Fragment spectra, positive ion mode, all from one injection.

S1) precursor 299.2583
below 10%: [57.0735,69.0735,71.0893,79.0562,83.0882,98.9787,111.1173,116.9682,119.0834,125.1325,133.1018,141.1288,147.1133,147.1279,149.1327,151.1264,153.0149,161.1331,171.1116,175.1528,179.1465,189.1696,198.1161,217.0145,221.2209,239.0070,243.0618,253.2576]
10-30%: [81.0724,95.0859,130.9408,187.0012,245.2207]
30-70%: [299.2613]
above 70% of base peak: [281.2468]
C18H35O3+; most likely C18H34O3 as [M+H]+. No structure assigned. This scan alone may not settle the call. tR 1.1 min.
Peak assignments: 299.2613 C18H35O3+ (precursor); 281.2468 C18H33O2+; 161.1331 C12H17+; 141.1288 C9H17O+; 133.1018 C10H13+; 111.1173 C8H15+; 95.0859 C7H11+

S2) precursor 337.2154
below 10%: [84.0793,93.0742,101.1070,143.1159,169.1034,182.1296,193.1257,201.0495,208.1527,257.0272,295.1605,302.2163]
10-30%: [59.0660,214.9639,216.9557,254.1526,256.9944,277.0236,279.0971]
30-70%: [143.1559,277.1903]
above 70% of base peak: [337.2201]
Small ions: 143.1559 C8H19N2+, 101.1070 C5H13N2+. tR 1.1 min.

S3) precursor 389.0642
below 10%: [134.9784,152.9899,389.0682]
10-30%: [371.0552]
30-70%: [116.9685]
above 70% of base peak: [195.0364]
Possibly a dimer of the ion at 195.0364. Neutral losses: H2O to 371.0552. tR 1.1 min.

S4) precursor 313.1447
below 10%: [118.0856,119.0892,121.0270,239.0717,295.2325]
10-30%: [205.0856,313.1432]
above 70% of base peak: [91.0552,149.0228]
[M+H]+ of C19H20O4; a weak lead is Benzyl butyl phthalate, CCCCOC(=O)c1ccccc1C(=O)OCc1ccccc1 or something close to it. tR 1.1 min.
Candidates for C19H20O4 [M+H]+, with the chance of each: Benzyl butyl phthalate, CCCCOC(=O)c1ccccc1C(=O)OCc1ccccc1: 50%; not listed: 50%
Peak assignments: 313.1432 C19H21O4+ (precursor); 205.0856 C12H13O3+; 149.0228 C8H5O3+; 91.0552 C7H7+

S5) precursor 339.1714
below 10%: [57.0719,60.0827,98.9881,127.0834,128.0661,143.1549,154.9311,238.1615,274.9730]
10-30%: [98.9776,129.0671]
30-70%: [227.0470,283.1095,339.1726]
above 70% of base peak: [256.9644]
Neutral losses: C4H8 to 283.1095. Small ions: 143.1549 C8H19N2+. tR 1.2 min.

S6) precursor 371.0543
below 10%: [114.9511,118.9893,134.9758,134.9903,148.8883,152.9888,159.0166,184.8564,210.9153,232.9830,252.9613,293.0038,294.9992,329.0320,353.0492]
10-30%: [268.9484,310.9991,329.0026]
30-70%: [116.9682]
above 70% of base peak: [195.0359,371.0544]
Likely metal adduct ion. tR 1.2 min.

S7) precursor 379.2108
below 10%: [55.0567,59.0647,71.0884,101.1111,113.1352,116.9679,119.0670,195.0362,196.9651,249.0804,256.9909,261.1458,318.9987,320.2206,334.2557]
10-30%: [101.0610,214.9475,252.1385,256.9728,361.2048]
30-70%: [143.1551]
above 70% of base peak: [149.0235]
C21H31O6+; most likely C21H30O6 as [M+H]+. No structure assigned. This scan alone may not settle the call. tR 1.2 min.
Peak assignments: 361.2048 C21H29O5+; 149.0235 C8H5O3+; 101.0610 C5H9O2+

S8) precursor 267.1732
below 10%: [80.9752,84.0829,184.1441,225.1250]
10-30%: [155.0466,184.1810,211.1096,267.1731]
above 70% of base peak: [98.9853]
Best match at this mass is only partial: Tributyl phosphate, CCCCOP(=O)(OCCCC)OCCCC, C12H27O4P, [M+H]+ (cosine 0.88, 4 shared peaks). Ranked ion formulas (unconfirmed): C12H28O4P+ (50% of fragment height). tR 1.2 min.

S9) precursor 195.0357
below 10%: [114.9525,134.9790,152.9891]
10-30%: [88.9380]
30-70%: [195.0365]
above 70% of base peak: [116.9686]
Likely inorganic or metal-containing ion. tR 1.3 min.

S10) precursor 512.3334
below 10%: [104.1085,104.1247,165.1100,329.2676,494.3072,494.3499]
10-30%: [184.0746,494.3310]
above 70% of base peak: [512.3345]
C24H51NO8P+; most likely C24H50NO8P as [M+H]+. No structure assigned. This scan alone may not settle the call. tR 1.3 min.
Peak assignments: 512.3345 C24H51NO8P+ (precursor); 329.2676 C19H37O4+; 184.0746 C5H15NO4P+; 104.1085 C5H14NO+

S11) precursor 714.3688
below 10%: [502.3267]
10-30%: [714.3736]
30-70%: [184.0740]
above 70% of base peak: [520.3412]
Ranked ion formulas (unconfirmed): C35H56NO14+ (95% of fragment height). tR 1.3 min.

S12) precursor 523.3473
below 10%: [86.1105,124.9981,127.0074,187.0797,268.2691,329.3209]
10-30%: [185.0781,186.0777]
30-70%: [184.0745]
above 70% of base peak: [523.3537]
Tentatively the lipid LPC 17:2 (C25H48NO7P, [M+NH4]+). This scan alone may not settle the call. tR 1.3 min.
Peak assignments: 523.3537 C25H52N2O7P+ (precursor); 329.3209 C24H41+; 186.0777 C8H12NO4+; 184.0745 C5H15NO4P+; 124.9981 C4HN2O3+

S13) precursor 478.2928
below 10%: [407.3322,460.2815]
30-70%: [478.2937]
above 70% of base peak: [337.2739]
Ion formula probably C23H45NO7P+. Class: Glycerophospholipids. tR 1.4 min.
Peak assignments: 478.2937 C23H45NO7P+ (precursor); 460.2815 C23H43NO6P+; 337.2739 C21H37O3+

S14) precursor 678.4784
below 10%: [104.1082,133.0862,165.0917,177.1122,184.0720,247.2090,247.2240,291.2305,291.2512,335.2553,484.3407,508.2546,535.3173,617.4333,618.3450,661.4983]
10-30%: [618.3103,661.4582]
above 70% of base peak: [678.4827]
[M+NH4]+ of C35H64O11; a weak lead is CCCCCCCCCc1ccc(OCCOCCOCCOCCOCCOCCOCCOCCOCCOCCO)cc1 or something close to it. tR 1.4 min.

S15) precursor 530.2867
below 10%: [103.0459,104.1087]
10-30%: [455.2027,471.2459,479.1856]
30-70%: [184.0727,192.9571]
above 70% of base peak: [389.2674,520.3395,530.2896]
Ion formula probably C26H45NO8P+. This scan alone may not settle the call. tR 1.5 min.

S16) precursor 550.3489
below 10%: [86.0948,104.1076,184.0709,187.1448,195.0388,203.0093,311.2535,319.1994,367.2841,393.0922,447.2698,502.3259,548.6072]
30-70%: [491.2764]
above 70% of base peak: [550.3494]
Neutral losses: C3H9N to 491.2764. Small ions: 104.1076 C5H14NO+. tR 1.5 min.

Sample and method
Species named by the depositors: Homo sapiens/Rattus norvegicus
Study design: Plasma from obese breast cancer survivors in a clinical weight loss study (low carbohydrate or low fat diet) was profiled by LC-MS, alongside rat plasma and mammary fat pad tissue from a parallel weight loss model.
This injection: method: QTOF positive mode
Dataset: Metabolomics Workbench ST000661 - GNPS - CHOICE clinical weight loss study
